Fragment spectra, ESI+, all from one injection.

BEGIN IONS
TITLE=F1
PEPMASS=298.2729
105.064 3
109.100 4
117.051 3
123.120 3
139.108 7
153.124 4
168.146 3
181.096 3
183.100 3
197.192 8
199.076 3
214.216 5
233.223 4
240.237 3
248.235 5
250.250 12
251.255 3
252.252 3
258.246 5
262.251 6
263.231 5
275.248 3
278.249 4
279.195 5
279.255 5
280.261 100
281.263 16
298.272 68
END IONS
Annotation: C18H36NO2+; most likely C18H35NO2 as [M+H]+. No structure assigned. Retention time: 4.9 min.
Peaks: m/z 109.100 C8H13+ (C10H23NO2 lost); m/z 214.216 C13H28NO+ (C5H8O lost); m/z 248.235 C17H30N+ (CH6O2 lost); m/z 262.251 C18H32N+ (2 H2O lost); m/z 280.261 C18H34NO+ (H2O lost); m/z 298.272 precursor
Candidates for C18H35NO2 [M+H]+, with the chance of each: Cassine, CC(=O)CCCCCCCCCCC1CCC(O)C(C)N1 0.07; not listed 0.93

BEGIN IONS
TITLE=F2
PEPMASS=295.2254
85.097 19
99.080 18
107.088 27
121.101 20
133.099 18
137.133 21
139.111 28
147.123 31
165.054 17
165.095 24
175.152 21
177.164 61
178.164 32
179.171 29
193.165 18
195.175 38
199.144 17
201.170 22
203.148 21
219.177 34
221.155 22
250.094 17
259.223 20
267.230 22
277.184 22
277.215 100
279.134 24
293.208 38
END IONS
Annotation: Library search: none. No formula scored well. Precursor loses H2O to 277.215, CO to 267.230. Low-mass fragments fit 147.123 C5H15N4O+, 137.133 C10H17+, 121.101 C9H13+. Retention time: 4.9 min.

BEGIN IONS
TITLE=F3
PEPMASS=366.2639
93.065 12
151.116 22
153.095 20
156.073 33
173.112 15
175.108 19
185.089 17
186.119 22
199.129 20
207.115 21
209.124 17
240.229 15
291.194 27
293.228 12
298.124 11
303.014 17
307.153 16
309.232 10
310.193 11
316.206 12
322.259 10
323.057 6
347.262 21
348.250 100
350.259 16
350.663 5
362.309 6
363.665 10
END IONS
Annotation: Best ion formula, uncertain: C21H36NO4+. Some main peaks are unassigned, so the spectrum may be mixed. Retention time: 5.1 min.

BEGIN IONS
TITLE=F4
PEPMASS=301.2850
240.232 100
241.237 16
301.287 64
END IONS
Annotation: C17H37N2O2+; most likely C17H36N2O2 as [M+H]+. No structure assigned. A better scan would help confirm this. Retention time: 4.8 min.
Peaks: m/z 240.232 C15H30NO+ (C2H7NO lost); m/z 301.287 precursor
Candidates, with the chance of each: lauramidopropyl dimethylamine oxide, CCCCCCCCCCCC(=O)NCCC[N+](C)(C)[O-] as [M+H]+ 0.29; N-[3-(2-hydroxyethylamino)propyl]dodecanamide, CCCCCCCCCCCC(=O)NCCCNCCO as [M+H]+ 0.04; N-[3-(2-aminoethoxy)propyl]dodecanamide, CCCCCCCCCCCC(=O)NCCCOCCN as [M+H]+ 0.04; N-[2-(2-hydroxyethylamino)ethyl]tridecanamide, CCCCCCCCCCCCC(=O)NCCNCCO as [M+H]+ 0.04; 3-(dodecanoylamino)propyl-hydroxy-dimethylazanium, CCCCCCCCCCCC(=O)NCCC[N+](C)(C)O as [M]+ 0.03; not listed 0.56

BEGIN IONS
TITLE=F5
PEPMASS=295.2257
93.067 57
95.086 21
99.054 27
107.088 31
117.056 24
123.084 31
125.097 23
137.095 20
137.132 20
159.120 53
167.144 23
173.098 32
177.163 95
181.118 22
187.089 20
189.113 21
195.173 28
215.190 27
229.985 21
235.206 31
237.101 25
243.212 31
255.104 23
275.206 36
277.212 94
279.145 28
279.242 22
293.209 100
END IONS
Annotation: C18H31O3+; most likely C18H30O3 as [M+H]+. No structure assigned. Retention time: 4.9 min.

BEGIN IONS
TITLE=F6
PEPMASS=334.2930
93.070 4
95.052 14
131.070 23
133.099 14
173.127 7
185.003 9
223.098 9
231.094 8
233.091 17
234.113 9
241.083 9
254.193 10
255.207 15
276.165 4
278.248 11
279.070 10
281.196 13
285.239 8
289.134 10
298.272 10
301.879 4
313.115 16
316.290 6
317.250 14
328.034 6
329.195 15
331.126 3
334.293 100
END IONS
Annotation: Best ion formula, uncertain: C18H40NO4+. A better scan would help confirm this. Retention time: 5.0 min.

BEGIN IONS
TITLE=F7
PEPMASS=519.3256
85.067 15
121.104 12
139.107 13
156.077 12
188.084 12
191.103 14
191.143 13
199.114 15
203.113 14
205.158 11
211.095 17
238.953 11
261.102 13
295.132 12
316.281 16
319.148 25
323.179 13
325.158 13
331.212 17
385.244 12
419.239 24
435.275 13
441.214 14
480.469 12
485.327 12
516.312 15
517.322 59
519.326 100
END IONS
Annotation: Best ion formula, uncertain: C28H48NaO7+. A better scan would help confirm this. Retention time: 4.9 min.

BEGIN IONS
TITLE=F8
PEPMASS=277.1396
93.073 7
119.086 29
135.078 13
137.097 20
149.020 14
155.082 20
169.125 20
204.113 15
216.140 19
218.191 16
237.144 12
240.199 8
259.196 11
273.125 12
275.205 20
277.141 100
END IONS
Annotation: Best ion formula, uncertain: C14H22NaO4+. A better scan would help confirm this. Retention time: 5.0 min.
Peaks: m/z 119.086 C9H11+ (C5H11NaO4 lost); m/z 135.078 C7H12NaO+ (C7H10O3 lost); m/z 137.097 C9H13O+ (C5H9NaO3 lost); m/z 149.020 C6H6NaO3+ (C8H16O lost); m/z 277.141 precursor
Candidates for C14H22O4 [M+Na]+, with the chance of each: diethyl 2-[(E)-but-2-en-2-yl]-2-prop-2-enylpropanedioate, C=CCC(C(=O)OCC)(C(=O)OCC)C(C)=CC 0.17; not listed 0.83

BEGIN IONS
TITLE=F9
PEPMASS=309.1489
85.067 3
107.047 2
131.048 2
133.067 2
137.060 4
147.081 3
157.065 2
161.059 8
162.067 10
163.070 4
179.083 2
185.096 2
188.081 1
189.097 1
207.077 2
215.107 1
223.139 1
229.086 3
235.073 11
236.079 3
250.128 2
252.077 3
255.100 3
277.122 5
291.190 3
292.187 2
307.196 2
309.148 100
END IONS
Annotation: C20H21O3+; most likely C20H20O3 as [M+H]+. No structure assigned. Retention time: 4.8 min.

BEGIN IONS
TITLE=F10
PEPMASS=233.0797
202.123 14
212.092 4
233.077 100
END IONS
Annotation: Best ion formula, uncertain: C11H14NaO4+. A better scan would help confirm this. Retention time: 4.8 min.

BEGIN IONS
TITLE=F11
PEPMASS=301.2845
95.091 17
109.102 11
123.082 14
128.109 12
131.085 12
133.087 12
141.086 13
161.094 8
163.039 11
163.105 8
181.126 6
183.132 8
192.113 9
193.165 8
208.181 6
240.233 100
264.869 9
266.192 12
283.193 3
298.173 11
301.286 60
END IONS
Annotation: Best ion formula, uncertain: C17H37N2O2+. Retention time: 4.9 min.
Peaks: m/z 109.102 C8H13+ (C9H24N2O2 lost); m/z 131.085 C10H11+ (C7H26N2O2 lost); m/z 240.233 C15H30NO+ (C2H7NO lost); m/z 301.286 precursor
Candidates for C17H36N2O2 [M+H]+, with the chance of each: lauramidopropyl dimethylamine oxide, CCCCCCCCCCCC(=O)NCCC[N+](C)(C)[O-] 0.42; not listed 0.58

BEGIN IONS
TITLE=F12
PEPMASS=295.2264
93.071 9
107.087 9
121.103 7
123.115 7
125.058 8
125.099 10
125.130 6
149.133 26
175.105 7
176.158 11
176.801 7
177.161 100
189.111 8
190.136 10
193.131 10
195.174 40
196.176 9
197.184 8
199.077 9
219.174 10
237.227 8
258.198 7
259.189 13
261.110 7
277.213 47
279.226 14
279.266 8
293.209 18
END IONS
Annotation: Ion formula C18H31O3+; adduct and structure open. Retention time: 4.9 min.

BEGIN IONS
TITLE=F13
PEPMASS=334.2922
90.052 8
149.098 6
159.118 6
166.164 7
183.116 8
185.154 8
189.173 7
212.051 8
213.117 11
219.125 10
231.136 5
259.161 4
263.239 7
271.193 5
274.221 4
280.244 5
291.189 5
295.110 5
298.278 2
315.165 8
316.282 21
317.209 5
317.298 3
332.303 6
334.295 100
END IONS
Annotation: Best ion formula, uncertain: C18H40NO4+. A better scan would help confirm this. Retention time: 5.1 min.

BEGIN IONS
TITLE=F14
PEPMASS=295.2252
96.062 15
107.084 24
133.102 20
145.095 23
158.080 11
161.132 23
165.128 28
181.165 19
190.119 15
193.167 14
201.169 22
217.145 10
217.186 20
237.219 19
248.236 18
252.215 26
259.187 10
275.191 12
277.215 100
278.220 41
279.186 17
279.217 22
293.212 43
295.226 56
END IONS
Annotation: Best ion formula, uncertain: C18H31O3+. Retention time: 5.1 min.

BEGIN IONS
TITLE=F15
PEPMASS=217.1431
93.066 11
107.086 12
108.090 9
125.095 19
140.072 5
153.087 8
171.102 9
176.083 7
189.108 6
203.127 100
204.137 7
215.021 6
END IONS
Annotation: [M+H]+ of C11H20O4; a weak lead is 10-Methoxy-10-oxodecanoic acid, COC(=O)CCCCCCCCC(=O)O or something close to it. Retention time: 4.9 min.
Peaks: m/z 107.086 C8H11+ (C3H10O4 lost); m/z 125.095 C8H13O+ (C3H8O3 lost); m/z 171.102 C9H15O3+ (C2H6O lost); m/z 203.127 C10H19O4+ (CH2 lost)
Candidates for C11H20O4 [M+H]+, with the chance of each: Undecanedioic acid, O=C(O)CCCCCCCCCC(=O)O 0.30; Dimethyl azelate, COC(=O)CCCCCCCC(=O)OC 0.20; methyl 8-acetyloxyoctanoate, COC(=O)CCCCCCCOC(C)=O 0.19; 10-Methoxy-10-oxodecanoic acid, COC(=O)CCCCCCCCC(=O)O 0.08; not listed 0.23

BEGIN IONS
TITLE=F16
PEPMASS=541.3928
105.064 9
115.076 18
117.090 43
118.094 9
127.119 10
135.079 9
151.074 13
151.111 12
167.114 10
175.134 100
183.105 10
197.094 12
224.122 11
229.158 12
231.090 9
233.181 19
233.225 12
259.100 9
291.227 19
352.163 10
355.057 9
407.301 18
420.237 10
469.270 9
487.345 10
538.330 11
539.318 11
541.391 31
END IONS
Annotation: Best ion formula, uncertain: C27H57O10+. Retention time: 4.8 min.
Peaks: m/z 115.076 C6H11O2+; m/z 117.090 C6H13O2+; m/z 135.079 C9H11O+; m/z 151.074 C9H11O2+; m/z 151.111 C10H15O+; m/z 175.134 C9H19O3+; m/z 197.094 C14H13O+; m/z 229.158 C16H21O+; m/z 233.225 C17H29+; m/z 259.100 C8H19O9+; m/z 407.301 C21H43O7+ (C6H14O3 lost); m/z 541.391 precursor
Candidates for C27H56O10 [M+H]+, with the chance of each: PPG (9), CC(O)COC(C)COC(C)COC(C)COC(C)COC(C)COC(C)COC(C)COC(C)CO 0.25; not listed 0.75

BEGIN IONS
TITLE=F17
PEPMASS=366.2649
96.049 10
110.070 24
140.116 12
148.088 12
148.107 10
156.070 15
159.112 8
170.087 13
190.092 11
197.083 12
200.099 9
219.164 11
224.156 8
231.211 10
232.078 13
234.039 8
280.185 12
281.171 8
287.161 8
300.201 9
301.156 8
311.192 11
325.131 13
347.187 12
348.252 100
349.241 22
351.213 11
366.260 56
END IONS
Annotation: Ion formula C21H36NO4+; adduct and structure open. A better scan would help confirm this. Retention time: 5.0 min.

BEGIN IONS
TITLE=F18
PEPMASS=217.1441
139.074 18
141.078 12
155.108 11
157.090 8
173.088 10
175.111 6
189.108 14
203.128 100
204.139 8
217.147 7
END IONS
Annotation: C11H21O4+; most likely C11H20O4 as [M+H]+. No structure assigned. A better scan would help confirm this. Retention time: 4.8 min.
Peaks: m/z 139.074 C8H11O2+ (C3H10O2 lost); m/z 203.128 C10H19O4+ (CH2 lost)
Candidates for C11H20O4 [M+H]+, with the chance of each: Dimethyl azelate, COC(=O)CCCCCCCC(=O)OC 0.37; Undecanedioic acid, O=C(O)CCCCCCCCCC(=O)O 0.05; 10-Methoxy-10-oxodecanoic acid, COC(=O)CCCCCCCCC(=O)O 0.04; not listed 0.54

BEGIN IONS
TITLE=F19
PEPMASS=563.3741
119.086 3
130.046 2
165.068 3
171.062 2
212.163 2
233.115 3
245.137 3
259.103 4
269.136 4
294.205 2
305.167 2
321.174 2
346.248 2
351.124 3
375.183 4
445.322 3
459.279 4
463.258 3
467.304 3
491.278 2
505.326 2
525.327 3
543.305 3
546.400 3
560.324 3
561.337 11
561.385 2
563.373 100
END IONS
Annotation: Best ion formula, uncertain: C27H56NaO10+. This ion alone may not settle the call. Retention time: 4.8 min.

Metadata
Source: Homo sapiens
MS platform: maXis
Preparation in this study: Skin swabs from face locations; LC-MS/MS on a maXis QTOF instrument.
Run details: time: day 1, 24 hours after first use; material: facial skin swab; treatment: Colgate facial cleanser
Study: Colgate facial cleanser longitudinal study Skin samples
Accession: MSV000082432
